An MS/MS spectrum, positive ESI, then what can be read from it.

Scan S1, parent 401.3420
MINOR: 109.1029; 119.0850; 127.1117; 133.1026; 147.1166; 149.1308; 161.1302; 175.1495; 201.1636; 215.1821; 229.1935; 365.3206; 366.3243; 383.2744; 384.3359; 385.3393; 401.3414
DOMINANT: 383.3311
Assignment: Composition C27H45O2+; not identified further. A better scan would help confirm this. Confidence 0.96. Retention time: 317 s.
Structure candidates for C27H44O2 [M+H]+, most likely first: CC(C)C(=O)CCC(C)C1CCC2C3C=CC4CC(O)CCC4(C)C3CCC12C (in silico) 5%; CCCC(=O)CCC(C)C1CCC2C3CC=C4CC(O)CCC4(C)C3CCC12C 5%; CC(C)C(=O)CCC(C)C1CCC2C3CC=C4CCCC(O)C4(C)C3CCC12C 4%; none of these 86%
Annotated peaks: 119.0850 C9H11+; 127.1117 C8H15O+; 147.1166 C11H15+; 201.1636 C15H21+; 365.3206 C27H41+ (2 H2O lost); 383.3311 C27H43O+ (H2O lost); 401.3414 C27H45O2+ precursor

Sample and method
Organism: Homo sapiens
Mass spectrometer: impact
Method: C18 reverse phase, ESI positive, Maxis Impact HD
Clinical group: healthy
Time: day 0
Extract: ethanol-water (9:1)
Material: feces
Title: Malawi Legume Study
Accession: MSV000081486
